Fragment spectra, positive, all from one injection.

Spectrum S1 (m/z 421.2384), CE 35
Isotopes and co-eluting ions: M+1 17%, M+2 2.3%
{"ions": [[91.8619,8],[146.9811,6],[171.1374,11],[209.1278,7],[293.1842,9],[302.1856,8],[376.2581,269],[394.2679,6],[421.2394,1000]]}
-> Tentative composition C18H38NaO9+. This ion alone may not settle the call. Elutes at 1.1 min.

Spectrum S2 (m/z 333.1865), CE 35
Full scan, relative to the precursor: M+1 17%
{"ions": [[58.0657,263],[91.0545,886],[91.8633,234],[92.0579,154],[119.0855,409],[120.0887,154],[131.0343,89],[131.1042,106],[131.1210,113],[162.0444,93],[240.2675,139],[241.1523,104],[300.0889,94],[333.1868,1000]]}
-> By mass alone: 119.0855 C9H11+, 91.0545 C7H7+. Often a marker: 91.0545 (benzyl or tropylium); isomers are possible. Elutes at 1.2 min.

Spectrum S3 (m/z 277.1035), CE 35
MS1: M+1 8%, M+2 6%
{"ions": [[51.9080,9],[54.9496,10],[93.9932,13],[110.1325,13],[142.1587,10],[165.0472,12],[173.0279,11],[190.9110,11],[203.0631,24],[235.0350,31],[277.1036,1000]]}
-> Tentative composition C10H22KO6+. This ion alone may not settle the call. Elutes at 1.2 min.

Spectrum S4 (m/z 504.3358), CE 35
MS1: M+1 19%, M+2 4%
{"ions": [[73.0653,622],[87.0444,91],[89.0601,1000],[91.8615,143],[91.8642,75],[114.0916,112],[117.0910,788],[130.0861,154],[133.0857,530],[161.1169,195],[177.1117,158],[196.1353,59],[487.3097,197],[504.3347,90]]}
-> Tentatively CCOCCOCCOCCOCCOCCOCCOCCOCCOCCOCCO (C22H46O11, [M+NH4]+). Elutes at 1.3 min.
Chance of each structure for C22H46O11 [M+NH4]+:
CCOCCOCCOCCOCCOCCOCCOCCOCCOCCOCCO (60%)
none of these (40%)

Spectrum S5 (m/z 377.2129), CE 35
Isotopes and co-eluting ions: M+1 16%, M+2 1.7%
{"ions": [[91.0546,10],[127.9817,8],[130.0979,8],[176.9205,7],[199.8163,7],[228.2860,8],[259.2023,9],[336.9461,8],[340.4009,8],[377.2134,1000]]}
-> The ion is C16H34NaO8+. This ion alone may not settle the call. Elutes at 1.3 min.

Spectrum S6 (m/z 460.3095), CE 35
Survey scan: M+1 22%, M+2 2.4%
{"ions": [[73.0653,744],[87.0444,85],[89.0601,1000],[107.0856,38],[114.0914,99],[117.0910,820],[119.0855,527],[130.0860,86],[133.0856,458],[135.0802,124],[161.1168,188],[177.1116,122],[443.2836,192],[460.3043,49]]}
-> Precursor loses NH3 to 443.2836. [M+NH4]+ of C20H42O10, probably PEG-10EO, CCOCCOCCOCCOCCOCCOCCOCCOCCOCCO. Class: Organooxygen compounds. Elutes at 1.3 min.
Chance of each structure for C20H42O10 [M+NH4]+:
PEG-10EO, CCOCCOCCOCCOCCOCCOCCOCCOCCOCCO (72%)
none of these (28%)

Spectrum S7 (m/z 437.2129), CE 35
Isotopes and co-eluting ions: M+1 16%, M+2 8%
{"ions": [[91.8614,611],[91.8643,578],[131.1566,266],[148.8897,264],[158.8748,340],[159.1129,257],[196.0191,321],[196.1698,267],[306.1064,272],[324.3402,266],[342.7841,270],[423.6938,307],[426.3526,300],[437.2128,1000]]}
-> The ion is C18H38KO9+. This ion alone may not settle the call. Some main peaks are unassigned, so the spectrum may be mixed. Elutes at 1.3 min.

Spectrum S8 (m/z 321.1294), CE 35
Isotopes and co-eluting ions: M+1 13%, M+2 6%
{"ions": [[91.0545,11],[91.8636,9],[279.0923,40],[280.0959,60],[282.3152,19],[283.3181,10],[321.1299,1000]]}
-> The ion is C12H26KO7+. This ion alone may not settle the call. Elutes at 1.4 min.

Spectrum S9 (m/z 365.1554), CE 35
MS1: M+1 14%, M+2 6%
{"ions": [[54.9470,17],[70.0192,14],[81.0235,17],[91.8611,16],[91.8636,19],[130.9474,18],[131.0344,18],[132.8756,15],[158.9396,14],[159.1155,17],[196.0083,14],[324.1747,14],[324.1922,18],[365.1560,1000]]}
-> The ion is C14H30KO8+. This ion alone may not settle the call. Elutes at 1.4 min.

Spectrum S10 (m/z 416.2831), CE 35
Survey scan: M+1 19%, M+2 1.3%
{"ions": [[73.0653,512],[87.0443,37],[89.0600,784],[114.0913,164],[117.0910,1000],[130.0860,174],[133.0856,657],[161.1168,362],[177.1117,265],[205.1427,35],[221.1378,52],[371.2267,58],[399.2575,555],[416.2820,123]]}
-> Precursor loses NH3 to 399.2575. [M+NH4]+ of C18H38O9, probably 3,6,9,12,15,18,21,24-octaoxahexacosan-1-ol, CCOCCOCCOCCOCCOCCOCCOCCOCCO. Class: Organooxygen compounds. Elutes at 1.5 min.
Chance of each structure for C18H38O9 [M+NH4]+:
3,6,9,12,15,18,21,24-octaoxahexacosan-1-ol, CCOCCOCCOCCOCCOCCOCCOCCOCCO (73%)
none of these (27%)

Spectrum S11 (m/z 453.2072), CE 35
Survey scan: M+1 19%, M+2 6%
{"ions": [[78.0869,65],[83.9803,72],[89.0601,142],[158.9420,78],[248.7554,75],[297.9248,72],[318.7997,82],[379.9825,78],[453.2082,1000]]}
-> The ion is C18H38KO10+. This ion alone may not settle the call. Elutes at 1.6 min.

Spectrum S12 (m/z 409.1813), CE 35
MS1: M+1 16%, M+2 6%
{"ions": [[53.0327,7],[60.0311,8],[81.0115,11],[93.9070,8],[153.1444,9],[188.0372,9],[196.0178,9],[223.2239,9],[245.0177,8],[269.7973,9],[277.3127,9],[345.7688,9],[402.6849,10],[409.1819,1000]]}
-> Tentative composition C16H34KO9+. This ion alone may not settle the call. Elutes at 1.6 min.

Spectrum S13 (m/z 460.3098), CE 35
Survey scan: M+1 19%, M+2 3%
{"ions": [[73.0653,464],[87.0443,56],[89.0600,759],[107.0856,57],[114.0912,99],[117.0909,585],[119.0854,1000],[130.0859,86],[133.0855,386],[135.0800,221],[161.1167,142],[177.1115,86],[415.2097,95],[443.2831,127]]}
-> Tentatively PEG-10EO, CCOCCOCCOCCOCCOCCOCCOCCOCCOCCO (C20H42O10, [M+NH4]+). Class: Organooxygen compounds. Elutes at 1.7 min.
Chance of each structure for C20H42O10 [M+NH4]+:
PEG-10EO, CCOCCOCCOCCOCCOCCOCCOCCOCCOCCO (69%)
none of these (31%)

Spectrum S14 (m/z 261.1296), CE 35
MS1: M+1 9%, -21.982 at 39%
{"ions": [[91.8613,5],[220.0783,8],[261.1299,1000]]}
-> The ion is C10H22NaO6+. This ion alone may not settle the call. Elutes at 1.7 min.

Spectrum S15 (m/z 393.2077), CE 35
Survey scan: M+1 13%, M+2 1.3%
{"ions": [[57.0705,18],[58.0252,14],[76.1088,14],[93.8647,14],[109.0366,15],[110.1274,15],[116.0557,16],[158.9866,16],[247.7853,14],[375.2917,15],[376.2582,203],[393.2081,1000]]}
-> The ion is C16H34NaO9+. This ion alone may not settle the call. Elutes at 1.7 min.

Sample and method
Mass spectrometer: Thermo Q Exactive Orbitrap
Sample: run type: pooled QC; material: Eye tissue; chromatography: HILIC; Thermo Accucore Amide HILIC (150 x 2.1mm, 2.6um)
Data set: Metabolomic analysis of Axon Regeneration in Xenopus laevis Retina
